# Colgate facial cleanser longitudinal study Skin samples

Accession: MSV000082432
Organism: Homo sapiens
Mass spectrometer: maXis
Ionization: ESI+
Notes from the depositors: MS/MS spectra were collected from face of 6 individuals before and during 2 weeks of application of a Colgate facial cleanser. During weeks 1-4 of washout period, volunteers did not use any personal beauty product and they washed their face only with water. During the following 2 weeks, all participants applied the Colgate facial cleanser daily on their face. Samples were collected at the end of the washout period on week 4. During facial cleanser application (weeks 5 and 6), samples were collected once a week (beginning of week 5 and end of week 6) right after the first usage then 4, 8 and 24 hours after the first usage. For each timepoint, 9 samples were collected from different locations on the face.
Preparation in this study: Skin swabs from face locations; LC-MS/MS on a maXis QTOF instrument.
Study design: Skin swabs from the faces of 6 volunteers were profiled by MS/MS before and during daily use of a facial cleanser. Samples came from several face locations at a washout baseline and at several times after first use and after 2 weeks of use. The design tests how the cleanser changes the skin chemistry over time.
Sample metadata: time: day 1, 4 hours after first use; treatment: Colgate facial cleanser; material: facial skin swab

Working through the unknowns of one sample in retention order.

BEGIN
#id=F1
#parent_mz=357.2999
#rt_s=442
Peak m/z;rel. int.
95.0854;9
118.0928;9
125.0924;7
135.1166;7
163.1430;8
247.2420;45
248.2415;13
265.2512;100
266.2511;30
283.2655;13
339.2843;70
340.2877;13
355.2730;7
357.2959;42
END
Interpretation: Composition C21H41O4+; not identified further. This scan alone may not settle the call. Confidence 0.98.

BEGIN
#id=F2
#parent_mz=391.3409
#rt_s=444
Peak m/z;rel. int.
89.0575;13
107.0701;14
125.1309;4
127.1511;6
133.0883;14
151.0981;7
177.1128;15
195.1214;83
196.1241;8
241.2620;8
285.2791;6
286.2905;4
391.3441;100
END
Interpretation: C22H47O5+; most likely C22H46O5 as [M+H]+. No structure assigned. This scan alone may not settle the call. Confidence 0.89.
Chance of each structure for C22H46O5 [M+H]+: 2-[2-[2-(2-tetradecoxyethoxy)ethoxy]ethoxy]ethanol, CCCCCCCCCCCCCCOCCOCCOCCOCCO, p=0.47; something else, p=0.53

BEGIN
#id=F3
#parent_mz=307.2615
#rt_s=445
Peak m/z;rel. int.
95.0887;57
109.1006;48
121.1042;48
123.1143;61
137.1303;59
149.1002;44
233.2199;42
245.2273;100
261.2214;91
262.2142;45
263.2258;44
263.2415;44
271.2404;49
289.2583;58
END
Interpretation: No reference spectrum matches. Formula: undetermined. Neutral losses: 2 H2O to 271.2404, C2H6O to 261.2214. Small ions: 109.1006 C8H13+.

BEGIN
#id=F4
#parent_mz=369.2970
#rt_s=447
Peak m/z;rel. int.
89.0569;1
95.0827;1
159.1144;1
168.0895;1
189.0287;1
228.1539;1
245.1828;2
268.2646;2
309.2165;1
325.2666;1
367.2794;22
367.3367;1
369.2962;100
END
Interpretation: Ion formula probably C22H41O4+. This scan alone may not settle the call.

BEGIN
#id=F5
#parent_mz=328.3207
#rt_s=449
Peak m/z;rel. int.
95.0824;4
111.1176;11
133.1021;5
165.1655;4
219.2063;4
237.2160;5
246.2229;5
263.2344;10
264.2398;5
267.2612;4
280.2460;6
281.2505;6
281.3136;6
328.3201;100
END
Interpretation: Peaks explained: 133.1021 C10H13+, 111.1176 C8H15+. Composition C20H42NO2+; not identified further.

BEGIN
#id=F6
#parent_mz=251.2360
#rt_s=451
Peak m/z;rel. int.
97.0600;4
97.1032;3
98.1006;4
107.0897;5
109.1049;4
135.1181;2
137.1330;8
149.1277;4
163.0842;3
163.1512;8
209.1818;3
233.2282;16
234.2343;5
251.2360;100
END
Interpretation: Composition C17H31O+; not identified further.

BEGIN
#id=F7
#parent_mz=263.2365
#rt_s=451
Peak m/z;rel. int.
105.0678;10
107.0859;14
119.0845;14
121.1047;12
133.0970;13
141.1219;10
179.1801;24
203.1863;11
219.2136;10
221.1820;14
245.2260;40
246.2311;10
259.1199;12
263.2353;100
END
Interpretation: Peaks explained: 245.2260 C18H29+, 179.1801 C13H23+, 119.0845 C9H11+, 107.0859 C8H11+. Composition C18H31O+; not identified further.

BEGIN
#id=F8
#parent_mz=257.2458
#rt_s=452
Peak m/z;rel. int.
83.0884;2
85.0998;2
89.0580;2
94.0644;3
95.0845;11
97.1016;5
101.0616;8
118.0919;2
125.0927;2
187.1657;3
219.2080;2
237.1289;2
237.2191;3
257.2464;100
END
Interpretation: Assigned ions: 97.1016 C7H13+, 95.0845 C7H11+, 85.0998 C6H13+. Ion formula probably C16H33O2+.

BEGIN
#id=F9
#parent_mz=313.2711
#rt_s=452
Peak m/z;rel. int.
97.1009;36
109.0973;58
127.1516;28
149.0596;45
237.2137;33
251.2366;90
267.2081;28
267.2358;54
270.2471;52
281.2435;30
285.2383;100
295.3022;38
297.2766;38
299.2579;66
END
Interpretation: Composition C19H37O3+; not identified further. This scan alone may not settle the call. Some main peaks are unassigned, so the spectrum may be mixed.

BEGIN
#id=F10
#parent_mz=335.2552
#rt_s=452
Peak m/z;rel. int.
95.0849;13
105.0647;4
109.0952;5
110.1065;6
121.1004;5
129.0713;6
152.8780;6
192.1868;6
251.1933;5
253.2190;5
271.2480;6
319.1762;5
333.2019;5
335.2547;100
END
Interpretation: Ion formula probably C21H35O3+. This scan alone may not settle the call.

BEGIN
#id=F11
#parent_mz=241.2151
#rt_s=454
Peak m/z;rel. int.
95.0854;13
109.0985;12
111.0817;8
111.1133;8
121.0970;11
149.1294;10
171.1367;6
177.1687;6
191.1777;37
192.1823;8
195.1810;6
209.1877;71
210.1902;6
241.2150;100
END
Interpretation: Ion formula probably C15H29O2+. This scan alone may not settle the call.

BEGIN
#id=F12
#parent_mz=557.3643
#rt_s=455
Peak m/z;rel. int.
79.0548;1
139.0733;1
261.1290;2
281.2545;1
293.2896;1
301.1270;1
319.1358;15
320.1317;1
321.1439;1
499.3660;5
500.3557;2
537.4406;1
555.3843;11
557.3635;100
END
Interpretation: [M+Na]+ of C28H54O9; a weak lead is CCCCCCCCCCCCCCCC(=O)OCCOCCOCCOCCOCCOCC(=O)O or something close to it. This scan alone may not settle the call. Confidence 0.69.
Chance of each structure for C28H54O9 [M+Na]+: CCCCCCCCCCCCCCCC(=O)OCCOCCOCCOCCOCCOCC(=O)O, p=0.69; something else, p=0.31

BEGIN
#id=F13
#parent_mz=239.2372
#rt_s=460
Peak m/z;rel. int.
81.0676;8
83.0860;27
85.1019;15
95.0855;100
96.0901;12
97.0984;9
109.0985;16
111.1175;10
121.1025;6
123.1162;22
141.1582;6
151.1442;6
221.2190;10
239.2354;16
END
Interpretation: C16H31O+; most likely C16H32O2 as [M+H-H2O]+. No structure assigned. Class: Fatty Acyls. This scan alone may not settle the call. Confidence 0.73.
Chance of each structure for C16H32O2 [M+H-H2O]+: Palmitic acid, CCCCCCCCCCCCCCCC(=O)O, p=0.26; 2,3-dimethyltetradecanoic acid, CCCCCCCCCCCC(C)C(C)C(=O)O, p=0.06; 3,5-dimethyl-tetradecanoic acid, CCCCCCCCCC(C)CC(C)CC(=O)O, p=0.03; something else, p=0.65

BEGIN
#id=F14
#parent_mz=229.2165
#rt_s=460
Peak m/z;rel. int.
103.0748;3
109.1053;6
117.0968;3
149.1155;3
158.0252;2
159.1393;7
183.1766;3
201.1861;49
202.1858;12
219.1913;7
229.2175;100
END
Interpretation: [M+H]+ of C14H28O2; a weak lead is Ethyl dodecanoate, CCCCCCCCCCCC(=O)OCC or something close to it. Class: Fatty Acyls. This scan alone may not settle the call. Confidence 0.51.
Chance of each structure for C14H28O2 [M+H]+: Ethyl dodecanoate, CCCCCCCCCCCC(=O)OCC, p=0.51; something else, p=0.49

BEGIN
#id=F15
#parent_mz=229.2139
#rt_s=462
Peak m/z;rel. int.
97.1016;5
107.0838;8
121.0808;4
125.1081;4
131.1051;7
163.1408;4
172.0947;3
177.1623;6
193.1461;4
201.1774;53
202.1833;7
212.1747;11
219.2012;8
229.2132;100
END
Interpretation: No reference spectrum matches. Formula: undetermined.

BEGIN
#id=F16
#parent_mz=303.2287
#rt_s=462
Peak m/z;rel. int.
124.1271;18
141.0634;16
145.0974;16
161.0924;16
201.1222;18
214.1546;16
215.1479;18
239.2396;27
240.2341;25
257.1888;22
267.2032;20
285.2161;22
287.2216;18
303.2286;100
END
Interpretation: Composition C20H31O2+; not identified further. This scan alone may not settle the call. Some main peaks are unassigned, so the spectrum may be mixed.

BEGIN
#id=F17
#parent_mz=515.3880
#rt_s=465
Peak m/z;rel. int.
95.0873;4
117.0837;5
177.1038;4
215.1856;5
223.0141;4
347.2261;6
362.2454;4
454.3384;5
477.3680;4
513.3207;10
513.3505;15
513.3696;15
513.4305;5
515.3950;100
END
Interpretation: Ion formula probably C27H56NaO7+. Another ion of the same compound would help confirm this.

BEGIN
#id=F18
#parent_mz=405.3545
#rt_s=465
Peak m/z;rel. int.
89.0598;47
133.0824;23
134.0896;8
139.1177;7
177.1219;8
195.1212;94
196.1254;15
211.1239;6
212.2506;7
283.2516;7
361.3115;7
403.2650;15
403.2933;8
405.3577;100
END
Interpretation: C23H49O5+; most likely C23H48O5 as [M+H]+. No structure assigned. This scan alone may not settle the call. Confidence 0.82.
Chance of each structure for C23H48O5 [M+H]+: 2-[2-[2-(2-pentadecoxyethoxy)ethoxy]ethoxy]ethanol, CCCCCCCCCCCCCCCOCCOCCOCCOCCO, p=0.30; 1-[2-[2-[2-(2-heptoxyethoxy)ethoxy]ethoxy]ethoxy]octane, CCCCCCCCOCCOCCOCCOCCOCCCCCCC, p=0.04; 1-[2-[2-[2-(2-pentoxyethoxy)ethoxy]ethoxy]ethoxy]decane, CCCCCCCCCCOCCOCCOCCOCCOCCCCC, p=0.03; 2-[2-[2-(4-tridecoxybutoxy)ethoxy]ethoxy]ethanol, CCCCCCCCCCCCCOCCCCOCCOCCOCCO, p=0.03; 2-[2-[2-(2-pentadecan-8-yloxyethoxy)ethoxy]ethoxy]ethanol, CCCCCCCC(CCCCCCC)OCCOCCOCCOCCO, p=0.03; something else, p=0.57

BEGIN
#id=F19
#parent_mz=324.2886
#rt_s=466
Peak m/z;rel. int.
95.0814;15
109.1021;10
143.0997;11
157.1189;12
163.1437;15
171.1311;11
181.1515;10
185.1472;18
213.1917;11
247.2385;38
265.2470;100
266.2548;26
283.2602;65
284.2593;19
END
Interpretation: Composition C20H38NO2+; not identified further. This scan alone may not settle the call. Some main peaks are unassigned, so the spectrum may be mixed.

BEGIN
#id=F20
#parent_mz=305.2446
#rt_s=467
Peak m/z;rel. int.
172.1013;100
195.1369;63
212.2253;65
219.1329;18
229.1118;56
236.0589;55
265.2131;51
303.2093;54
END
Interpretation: Ion formula probably C20H33O2+. This scan alone may not settle the call.

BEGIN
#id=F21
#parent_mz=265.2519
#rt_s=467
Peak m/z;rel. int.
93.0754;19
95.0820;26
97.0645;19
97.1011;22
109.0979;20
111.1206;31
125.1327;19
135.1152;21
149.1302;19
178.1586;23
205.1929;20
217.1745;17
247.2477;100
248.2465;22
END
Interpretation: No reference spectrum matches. Formula: undetermined. Small ions: 125.1327 C9H17+, 97.1011 C7H13+.

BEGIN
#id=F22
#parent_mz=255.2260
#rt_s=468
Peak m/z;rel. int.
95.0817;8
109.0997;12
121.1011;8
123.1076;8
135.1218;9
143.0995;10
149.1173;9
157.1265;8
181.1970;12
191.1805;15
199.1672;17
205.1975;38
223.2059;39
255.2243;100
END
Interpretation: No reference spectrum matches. Formula: undetermined.

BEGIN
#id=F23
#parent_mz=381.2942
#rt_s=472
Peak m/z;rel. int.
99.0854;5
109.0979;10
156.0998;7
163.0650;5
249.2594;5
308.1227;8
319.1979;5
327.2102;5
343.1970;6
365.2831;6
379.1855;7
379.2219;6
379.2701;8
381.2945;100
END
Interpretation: Ion formula probably C21H42NaO4+. Another ion of the same compound would help confirm this.

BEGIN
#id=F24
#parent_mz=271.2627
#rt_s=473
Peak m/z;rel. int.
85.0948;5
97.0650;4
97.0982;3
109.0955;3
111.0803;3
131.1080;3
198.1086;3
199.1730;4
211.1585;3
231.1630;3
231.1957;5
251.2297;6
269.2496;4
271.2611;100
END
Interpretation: Ion formula probably C17H35O2+.

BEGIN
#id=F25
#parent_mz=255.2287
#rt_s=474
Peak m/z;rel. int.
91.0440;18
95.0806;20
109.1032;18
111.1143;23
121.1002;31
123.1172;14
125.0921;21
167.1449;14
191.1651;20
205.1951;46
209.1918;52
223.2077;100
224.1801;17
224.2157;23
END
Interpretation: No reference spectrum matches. Formula: undetermined.

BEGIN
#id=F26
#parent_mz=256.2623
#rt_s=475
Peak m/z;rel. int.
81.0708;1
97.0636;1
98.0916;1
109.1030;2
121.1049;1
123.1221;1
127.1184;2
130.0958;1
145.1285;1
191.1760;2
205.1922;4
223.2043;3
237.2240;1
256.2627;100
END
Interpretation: Ion formula probably C16H34NO+. This scan alone may not settle the call.

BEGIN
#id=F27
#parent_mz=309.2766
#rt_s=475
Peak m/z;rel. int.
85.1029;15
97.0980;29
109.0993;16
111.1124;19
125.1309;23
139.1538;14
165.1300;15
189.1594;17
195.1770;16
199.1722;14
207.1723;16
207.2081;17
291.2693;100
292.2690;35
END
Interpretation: Composition C20H37O2+; not identified further. Some main peaks are unassigned, so the spectrum may be mixed.

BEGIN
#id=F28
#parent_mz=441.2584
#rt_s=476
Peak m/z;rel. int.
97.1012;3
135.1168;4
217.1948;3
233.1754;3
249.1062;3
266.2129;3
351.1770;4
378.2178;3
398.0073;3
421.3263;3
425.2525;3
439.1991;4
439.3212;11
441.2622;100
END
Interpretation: Ion formula probably C25H38NaO5+. Another ion of the same compound would help confirm this.

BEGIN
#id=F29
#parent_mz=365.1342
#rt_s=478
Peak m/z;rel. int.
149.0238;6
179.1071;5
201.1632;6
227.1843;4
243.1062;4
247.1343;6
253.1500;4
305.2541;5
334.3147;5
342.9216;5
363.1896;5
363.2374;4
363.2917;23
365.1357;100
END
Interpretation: Ion formula probably C20H22NaO5+. This scan alone may not settle the call.
